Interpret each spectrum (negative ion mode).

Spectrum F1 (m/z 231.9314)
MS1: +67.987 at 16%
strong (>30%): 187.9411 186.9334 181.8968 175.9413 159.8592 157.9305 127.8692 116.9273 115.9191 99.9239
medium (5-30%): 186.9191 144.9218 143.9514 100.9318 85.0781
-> Reads as inorganic or metal-containing ion. Confidence 0.80. RT = 16.8 min Energy setting: 25.

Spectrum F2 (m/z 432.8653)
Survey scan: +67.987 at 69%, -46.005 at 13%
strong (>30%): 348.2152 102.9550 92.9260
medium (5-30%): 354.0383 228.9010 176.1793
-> Reads as inorganic or metal-containing ion. Confidence 0.80. RT = 16.8 min Energy setting: 25.

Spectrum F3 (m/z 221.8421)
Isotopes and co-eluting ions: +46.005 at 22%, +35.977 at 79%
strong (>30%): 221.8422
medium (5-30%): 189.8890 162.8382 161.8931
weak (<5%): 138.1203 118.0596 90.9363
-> Reads as inorganic or metal-containing ion. Confidence 0.80. RT = 16.9 min Energy setting: 25.

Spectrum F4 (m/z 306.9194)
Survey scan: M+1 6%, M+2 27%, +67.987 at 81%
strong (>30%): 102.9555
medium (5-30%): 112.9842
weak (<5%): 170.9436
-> Reads as inorganic or metal-containing ion. Confidence 0.80. RT = 16.9 min Energy setting: 25.

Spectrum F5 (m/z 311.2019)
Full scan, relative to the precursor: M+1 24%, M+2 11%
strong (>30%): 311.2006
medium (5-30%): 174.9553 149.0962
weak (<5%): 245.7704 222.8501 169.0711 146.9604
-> C21H27O2-; most likely C21H28O2 as [M-H]-. No structure assigned. RT = 16.9 min Energy setting: 25.

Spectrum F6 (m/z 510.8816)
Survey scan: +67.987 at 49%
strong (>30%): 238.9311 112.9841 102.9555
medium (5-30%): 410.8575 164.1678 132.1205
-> Reads as inorganic or metal-containing ion. Confidence 0.80. RT = 16.9 min Energy setting: 25.

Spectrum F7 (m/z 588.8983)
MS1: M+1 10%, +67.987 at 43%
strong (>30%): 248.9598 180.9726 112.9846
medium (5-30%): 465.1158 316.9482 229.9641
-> Reads as inorganic or metal-containing ion. Confidence 0.80. RT = 16.9 min Energy setting: 25.

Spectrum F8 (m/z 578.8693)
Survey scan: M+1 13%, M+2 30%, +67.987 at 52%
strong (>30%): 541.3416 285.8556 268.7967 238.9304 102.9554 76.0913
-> Reads as inorganic or metal-containing ion. Confidence 0.65. RT = 16.9 min Energy setting: 25.

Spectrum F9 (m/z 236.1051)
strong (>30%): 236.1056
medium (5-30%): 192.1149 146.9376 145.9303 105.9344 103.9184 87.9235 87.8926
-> Reads as inorganic or metal-containing ion. Confidence 0.80. The spectrum may be mixed. RT = 16.9 min Energy setting: 25.

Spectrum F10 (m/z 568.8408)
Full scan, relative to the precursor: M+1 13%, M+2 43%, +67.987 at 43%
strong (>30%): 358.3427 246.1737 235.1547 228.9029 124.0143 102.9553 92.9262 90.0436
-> Reads as inorganic or metal-containing ion. This scan alone may not settle the call. Confidence 0.78. RT = 16.9 min Energy setting: 25.

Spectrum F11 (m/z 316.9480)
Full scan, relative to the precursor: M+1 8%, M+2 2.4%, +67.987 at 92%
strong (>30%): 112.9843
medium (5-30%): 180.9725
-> Probably not a sample metabolite as such: salt cluster ion, C5HO6F6Na2-. Confidence 0.95. RT = 16.9 min Energy setting: 25.

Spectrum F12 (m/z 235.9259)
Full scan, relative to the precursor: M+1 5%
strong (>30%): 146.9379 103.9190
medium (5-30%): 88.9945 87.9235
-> Reads as inorganic or metal-containing ion. Confidence 0.80. RT = 16.9 min Energy setting: 25.

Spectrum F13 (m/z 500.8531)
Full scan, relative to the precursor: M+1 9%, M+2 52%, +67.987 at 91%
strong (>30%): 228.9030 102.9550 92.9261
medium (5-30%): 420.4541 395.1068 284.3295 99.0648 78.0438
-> Reads as inorganic or metal-containing ion. Confidence 0.80. RT = 16.9 min Energy setting: 25.

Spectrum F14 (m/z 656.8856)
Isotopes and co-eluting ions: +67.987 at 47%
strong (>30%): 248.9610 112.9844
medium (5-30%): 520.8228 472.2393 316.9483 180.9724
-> Reads as inorganic or metal-containing ion. Confidence 0.80. RT = 16.9 min Energy setting: 25.

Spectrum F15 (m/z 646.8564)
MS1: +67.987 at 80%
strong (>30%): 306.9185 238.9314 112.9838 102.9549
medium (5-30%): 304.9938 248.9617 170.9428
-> Reads as inorganic or metal-containing ion. Confidence 0.80. RT = 16.9 min Energy setting: 25.

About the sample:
Source: Homo sapiens
Instrument: Thermo Q Exactive Orbitrap
Run details: blank or medium control
Study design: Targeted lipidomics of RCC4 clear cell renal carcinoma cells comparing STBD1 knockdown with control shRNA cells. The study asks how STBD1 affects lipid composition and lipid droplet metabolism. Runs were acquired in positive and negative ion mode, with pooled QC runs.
Extract: methanol-chloroform lipid extraction
Strain: RCC4
Material: renal cancer cells
Medium: DMEM with 10% fetal bovine serum
Genotype: control shRNA (shNC)
Method: negative ion mode
Project: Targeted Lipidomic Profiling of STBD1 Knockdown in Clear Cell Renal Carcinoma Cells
